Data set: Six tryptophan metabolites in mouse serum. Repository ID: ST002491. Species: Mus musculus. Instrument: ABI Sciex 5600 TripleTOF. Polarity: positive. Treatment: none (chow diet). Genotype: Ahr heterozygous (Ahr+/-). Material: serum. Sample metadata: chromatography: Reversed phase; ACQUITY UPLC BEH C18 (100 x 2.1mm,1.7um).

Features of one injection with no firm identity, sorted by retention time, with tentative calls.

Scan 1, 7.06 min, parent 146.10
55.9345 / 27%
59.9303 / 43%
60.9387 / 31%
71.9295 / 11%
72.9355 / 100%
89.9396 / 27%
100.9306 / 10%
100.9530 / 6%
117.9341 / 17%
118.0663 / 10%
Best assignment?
Likely inorganic or metal-containing ion.

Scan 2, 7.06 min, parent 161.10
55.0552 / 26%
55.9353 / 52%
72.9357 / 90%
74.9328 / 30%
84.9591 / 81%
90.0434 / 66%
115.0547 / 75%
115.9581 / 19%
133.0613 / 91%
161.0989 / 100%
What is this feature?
Likely inorganic or metal-containing ion. This scan alone may not settle the call.

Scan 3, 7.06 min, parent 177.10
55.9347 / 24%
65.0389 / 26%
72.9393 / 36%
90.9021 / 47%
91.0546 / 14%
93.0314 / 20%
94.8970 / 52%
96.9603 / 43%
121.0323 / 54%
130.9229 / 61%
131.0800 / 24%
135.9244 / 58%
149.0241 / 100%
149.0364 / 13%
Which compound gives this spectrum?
By mass alone: 65.0389 C5H5+.

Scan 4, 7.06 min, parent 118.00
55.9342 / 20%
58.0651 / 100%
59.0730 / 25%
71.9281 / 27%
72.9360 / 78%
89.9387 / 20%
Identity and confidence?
Likely inorganic or metal-containing ion.

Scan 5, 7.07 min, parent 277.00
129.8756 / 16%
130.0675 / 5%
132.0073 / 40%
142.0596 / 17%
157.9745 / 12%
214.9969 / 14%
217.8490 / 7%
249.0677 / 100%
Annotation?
Likely inorganic or metal-containing ion. This scan alone may not settle the call.

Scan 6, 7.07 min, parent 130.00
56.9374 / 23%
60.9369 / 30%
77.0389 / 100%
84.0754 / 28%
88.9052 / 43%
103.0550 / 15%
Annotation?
Likely inorganic or metal-containing ion. This scan alone may not settle the call.

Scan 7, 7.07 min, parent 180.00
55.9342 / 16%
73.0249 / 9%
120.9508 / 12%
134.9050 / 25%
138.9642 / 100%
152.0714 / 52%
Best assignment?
Likely inorganic or metal-containing ion. This scan alone may not settle the call.

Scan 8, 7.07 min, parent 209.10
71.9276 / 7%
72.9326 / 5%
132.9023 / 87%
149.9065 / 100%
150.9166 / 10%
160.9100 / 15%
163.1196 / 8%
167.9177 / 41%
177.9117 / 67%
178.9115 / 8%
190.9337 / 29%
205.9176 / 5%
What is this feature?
Likely inorganic or metal-containing ion.

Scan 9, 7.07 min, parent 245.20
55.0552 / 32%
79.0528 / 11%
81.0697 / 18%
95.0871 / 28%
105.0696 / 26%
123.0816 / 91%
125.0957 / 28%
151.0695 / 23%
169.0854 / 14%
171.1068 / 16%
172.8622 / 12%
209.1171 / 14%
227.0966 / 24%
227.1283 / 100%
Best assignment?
Likely inorganic or metal-containing ion. This scan alone may not settle the call.

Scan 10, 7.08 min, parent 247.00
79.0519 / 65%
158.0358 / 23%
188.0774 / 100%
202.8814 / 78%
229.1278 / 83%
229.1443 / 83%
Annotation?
Likely inorganic or metal-containing ion. This scan alone may not settle the call.

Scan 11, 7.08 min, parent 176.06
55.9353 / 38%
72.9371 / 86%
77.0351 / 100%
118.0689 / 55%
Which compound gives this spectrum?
Likely inorganic or metal-containing ion. This scan alone may not settle the call.

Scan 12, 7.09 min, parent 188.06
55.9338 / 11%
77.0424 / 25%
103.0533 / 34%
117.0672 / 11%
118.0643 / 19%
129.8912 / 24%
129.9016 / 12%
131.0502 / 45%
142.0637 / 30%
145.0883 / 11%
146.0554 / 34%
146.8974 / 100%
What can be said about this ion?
Likely inorganic or metal-containing ion. This scan alone may not settle the call.

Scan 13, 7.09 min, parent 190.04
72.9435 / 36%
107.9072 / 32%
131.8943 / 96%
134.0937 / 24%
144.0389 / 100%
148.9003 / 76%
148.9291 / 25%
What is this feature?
Likely inorganic or metal-containing ion.

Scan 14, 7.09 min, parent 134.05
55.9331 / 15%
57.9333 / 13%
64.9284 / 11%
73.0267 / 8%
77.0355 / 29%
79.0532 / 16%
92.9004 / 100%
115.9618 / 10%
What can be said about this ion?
Likely inorganic or metal-containing ion. This scan alone may not settle the call.

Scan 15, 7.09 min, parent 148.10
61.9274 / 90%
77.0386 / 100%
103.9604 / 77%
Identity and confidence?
Likely inorganic or metal-containing ion. This scan alone may not settle the call.

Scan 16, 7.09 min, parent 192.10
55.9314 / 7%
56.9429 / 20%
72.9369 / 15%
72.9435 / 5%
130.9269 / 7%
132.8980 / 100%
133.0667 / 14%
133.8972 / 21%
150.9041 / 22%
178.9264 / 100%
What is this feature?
Likely inorganic or metal-containing ion. This scan alone may not settle the call.

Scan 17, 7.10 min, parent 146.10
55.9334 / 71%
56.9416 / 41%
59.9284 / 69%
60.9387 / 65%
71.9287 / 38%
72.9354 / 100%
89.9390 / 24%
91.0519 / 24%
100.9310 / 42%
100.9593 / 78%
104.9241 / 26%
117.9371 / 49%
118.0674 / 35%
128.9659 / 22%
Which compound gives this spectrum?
Likely inorganic or metal-containing ion.

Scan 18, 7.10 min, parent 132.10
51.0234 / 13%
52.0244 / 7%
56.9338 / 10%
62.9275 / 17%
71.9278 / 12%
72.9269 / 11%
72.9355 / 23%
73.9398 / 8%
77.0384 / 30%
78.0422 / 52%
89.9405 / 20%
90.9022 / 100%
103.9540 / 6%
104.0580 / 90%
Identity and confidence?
No confident match or formula.

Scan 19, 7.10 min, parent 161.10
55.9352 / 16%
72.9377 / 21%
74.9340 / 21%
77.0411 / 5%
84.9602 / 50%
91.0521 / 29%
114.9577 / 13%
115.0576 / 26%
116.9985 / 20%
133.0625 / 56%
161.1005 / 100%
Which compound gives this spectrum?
Likely inorganic or metal-containing ion. This scan alone may not settle the call.

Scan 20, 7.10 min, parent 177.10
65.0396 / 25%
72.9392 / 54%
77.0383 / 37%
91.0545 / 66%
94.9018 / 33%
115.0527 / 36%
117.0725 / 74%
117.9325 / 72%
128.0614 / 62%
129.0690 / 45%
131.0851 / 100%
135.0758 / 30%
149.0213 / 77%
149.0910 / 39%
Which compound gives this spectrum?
By mass alone: 131.0851 C10H11+, 77.0383 C6H5+.

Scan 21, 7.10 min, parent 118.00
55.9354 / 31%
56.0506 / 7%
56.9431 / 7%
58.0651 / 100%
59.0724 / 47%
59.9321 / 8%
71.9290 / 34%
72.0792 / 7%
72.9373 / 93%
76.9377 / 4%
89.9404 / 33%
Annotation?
Likely inorganic or metal-containing ion.

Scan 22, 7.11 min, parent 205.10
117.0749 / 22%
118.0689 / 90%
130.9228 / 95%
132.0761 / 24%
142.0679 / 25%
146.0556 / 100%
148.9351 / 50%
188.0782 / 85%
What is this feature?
Likely inorganic or metal-containing ion. This scan alone may not settle the call.

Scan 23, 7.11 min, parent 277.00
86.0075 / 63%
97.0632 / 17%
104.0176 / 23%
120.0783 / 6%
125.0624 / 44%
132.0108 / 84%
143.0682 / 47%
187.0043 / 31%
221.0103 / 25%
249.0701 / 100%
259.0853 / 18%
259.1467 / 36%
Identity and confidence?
Likely inorganic or metal-containing ion. This scan alone may not settle the call.

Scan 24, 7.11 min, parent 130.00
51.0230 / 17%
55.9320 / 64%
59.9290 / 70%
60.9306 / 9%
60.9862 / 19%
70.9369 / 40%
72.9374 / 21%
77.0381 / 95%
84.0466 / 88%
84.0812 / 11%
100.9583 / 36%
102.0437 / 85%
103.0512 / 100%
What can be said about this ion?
Likely inorganic or metal-containing ion. This scan alone may not settle the call.

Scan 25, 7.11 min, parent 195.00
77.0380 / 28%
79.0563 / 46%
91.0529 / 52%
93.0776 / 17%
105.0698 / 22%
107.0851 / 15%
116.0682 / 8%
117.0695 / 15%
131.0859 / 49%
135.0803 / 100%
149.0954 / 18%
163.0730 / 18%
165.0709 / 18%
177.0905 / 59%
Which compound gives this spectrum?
No annotation.

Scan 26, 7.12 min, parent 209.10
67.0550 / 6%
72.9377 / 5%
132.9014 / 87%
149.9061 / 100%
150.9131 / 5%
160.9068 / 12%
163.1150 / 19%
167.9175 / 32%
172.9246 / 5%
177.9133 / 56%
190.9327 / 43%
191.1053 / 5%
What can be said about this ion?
Likely inorganic or metal-containing ion.

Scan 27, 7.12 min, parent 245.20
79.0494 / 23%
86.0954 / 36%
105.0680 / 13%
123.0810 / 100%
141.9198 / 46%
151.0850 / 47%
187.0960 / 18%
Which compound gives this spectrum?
Likely inorganic or metal-containing ion. This scan alone may not settle the call.

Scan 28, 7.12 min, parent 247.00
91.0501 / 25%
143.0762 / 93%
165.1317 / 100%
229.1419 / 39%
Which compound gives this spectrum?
Likely inorganic or metal-containing ion. This scan alone may not settle the call.

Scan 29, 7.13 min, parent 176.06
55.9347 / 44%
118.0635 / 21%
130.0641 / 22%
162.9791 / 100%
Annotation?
Likely inorganic or metal-containing ion. This scan alone may not settle the call.
